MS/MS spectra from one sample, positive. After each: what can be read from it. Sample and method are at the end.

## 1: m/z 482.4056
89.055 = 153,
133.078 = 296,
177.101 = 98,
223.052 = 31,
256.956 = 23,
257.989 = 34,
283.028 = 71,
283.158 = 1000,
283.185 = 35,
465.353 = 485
The ion is C25H56NO7+. A better scan would help confirm this. Observed at 0.2 min.

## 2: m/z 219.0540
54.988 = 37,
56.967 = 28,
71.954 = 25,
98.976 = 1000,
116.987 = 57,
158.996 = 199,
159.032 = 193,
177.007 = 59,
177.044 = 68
Likely metal adduct ion. Observed at 0.2 min.

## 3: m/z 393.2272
113.132 = 119,
115.076 = 93 C6H11O2+,
149.023 = 1000 C8H5O3+,
150.025 = 264,
151.022 = 53,
167.038 = 78,
168.035 = 56,
194.910 = 84,
216.953 = 76,
228.927 = 78,
245.008 = 81,
261.154 = 84,
272.935 = 157,
272.955 = 85,
279.159 = 86 C16H23O4+ (C6H10O2 lost),
281.167 = 87,
288.972 = 103,
315.124 = 61,
332.913 = 63,
358.314 = 49,
374.927 = 50,
374.943 = 134
Likely formula C22H32O6 ([M+H]+, ion C22H33O6+). Observed at 0.2 min.
Ranked candidates for C22H32O6 [M+H]+: CCCCCCCCOC(=O)c1ccccc1C(=O)OCCCCCC(=O)O (in silico), p=0.05; CCCCC(CC)COC(=O)c1ccccc1C(=O)OC1(OCC)CCCO1, p=0.04; CCCCCCOC(=O)COC(=O)c1ccccc1C(=O)OCCCCCC, p=0.04; other, p=0.87

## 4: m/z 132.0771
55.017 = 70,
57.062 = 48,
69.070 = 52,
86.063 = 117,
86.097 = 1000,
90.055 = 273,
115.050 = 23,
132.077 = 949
The ion is C4H10N3O2+. A better scan would help confirm this. Observed at 0.4 min.

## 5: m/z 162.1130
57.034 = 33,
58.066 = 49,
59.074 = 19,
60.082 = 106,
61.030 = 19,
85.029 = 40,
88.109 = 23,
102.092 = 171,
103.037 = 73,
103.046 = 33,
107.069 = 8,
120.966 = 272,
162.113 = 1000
The ion is C7H16NO3+. Observed at 0.4 min.

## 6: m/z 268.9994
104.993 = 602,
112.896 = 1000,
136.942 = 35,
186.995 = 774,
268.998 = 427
Likely salt cluster ion: C6H9O6Na4+. A better scan would help confirm this. Observed at 0.4 min.

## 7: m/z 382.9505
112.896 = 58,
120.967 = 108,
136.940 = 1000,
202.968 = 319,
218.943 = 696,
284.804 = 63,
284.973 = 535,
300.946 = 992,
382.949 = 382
Likely inorganic or metal-containing ion. Observed at 0.4 min.

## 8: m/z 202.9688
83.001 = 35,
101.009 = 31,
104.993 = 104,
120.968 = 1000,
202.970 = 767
Likely salt cluster ion: C4H6O4Na2K+. Observed at 0.4 min.

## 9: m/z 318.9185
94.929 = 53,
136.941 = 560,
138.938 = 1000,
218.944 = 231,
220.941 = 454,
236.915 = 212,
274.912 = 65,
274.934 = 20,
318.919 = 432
Likely inorganic or metal-containing ion. Observed at 0.4 min.

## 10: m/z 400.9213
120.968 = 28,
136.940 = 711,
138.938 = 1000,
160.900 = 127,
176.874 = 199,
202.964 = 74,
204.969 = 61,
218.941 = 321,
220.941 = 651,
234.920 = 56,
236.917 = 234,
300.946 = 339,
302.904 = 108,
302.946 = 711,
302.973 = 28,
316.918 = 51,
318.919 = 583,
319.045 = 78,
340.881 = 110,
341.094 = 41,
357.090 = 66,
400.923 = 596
Likely inorganic or metal-containing ion. Observed at 0.4 min.

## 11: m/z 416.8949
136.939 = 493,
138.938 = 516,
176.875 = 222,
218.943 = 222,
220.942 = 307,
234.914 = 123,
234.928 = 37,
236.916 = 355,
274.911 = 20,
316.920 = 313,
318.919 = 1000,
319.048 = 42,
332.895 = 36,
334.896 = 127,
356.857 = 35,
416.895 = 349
Likely inorganic or metal-containing ion. Observed at 0.4 min.

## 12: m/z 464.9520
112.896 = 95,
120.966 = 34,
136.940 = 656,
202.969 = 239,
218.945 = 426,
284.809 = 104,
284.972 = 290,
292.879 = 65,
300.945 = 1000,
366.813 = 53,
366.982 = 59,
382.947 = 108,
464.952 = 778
Likely inorganic or metal-containing ion. Observed at 0.4 min.

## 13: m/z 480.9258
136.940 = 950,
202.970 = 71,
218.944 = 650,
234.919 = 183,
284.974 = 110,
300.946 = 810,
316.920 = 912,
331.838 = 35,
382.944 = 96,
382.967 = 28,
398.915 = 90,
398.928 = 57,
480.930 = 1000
Likely inorganic or metal-containing ion. Observed at 0.4 min.

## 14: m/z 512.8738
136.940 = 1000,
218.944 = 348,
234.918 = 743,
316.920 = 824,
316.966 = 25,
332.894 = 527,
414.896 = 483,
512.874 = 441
Likely inorganic or metal-containing ion. Observed at 0.4 min.

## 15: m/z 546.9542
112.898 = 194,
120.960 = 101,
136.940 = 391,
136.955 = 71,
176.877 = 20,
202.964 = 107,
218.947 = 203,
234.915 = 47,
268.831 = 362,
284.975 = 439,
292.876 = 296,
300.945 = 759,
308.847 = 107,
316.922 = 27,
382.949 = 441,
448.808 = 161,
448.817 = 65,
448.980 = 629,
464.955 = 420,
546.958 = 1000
Likely inorganic or metal-containing ion. Observed at 0.4 min.

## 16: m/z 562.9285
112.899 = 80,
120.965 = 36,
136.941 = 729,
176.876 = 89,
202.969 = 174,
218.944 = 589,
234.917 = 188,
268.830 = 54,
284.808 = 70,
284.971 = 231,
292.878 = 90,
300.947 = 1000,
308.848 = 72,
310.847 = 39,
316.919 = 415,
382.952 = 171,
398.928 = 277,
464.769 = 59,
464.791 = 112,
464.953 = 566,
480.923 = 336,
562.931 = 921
Likely inorganic or metal-containing ion. Observed at 0.4 min.

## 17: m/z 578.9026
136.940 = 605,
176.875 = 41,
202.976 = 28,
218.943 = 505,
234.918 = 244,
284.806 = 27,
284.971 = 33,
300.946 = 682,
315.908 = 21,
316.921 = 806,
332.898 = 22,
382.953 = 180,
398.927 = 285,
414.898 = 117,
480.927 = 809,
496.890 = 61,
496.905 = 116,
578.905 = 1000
Likely inorganic or metal-containing ion. Observed at 0.4 min.

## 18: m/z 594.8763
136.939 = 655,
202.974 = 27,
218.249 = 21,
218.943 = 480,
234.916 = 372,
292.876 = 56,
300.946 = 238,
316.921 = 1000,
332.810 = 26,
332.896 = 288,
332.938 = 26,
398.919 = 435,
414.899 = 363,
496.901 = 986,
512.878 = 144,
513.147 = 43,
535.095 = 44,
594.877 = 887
Likely inorganic or metal-containing ion. Observed at 0.4 min.

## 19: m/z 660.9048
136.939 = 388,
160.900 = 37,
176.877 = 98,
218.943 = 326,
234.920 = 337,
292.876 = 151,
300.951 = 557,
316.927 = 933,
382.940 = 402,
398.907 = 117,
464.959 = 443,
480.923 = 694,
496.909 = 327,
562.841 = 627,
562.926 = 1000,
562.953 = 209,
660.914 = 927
Likely inorganic or metal-containing ion. Observed at 0.5 min.

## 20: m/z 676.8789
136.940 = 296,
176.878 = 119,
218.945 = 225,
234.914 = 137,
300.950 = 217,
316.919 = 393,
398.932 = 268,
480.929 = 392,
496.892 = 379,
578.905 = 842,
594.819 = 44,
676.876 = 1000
Likely inorganic or metal-containing ion. Observed at 0.5 min.

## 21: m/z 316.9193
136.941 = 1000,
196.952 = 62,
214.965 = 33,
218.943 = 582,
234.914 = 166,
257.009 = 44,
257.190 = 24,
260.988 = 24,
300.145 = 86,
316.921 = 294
Likely salt cluster ion: C4H9O8PNaK2+. Observed at 0.5 min.

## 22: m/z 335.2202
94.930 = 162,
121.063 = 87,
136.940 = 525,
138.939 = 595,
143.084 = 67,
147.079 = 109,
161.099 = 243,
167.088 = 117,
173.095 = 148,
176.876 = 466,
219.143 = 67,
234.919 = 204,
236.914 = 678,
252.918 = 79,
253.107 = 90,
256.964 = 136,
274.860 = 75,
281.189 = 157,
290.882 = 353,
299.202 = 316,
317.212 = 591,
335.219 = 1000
Precursor loses 3 H2O to 281.189. Observed at 0.5 min.

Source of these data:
Run type: pooled QC
Method: reversed phase LC-QTOF
Data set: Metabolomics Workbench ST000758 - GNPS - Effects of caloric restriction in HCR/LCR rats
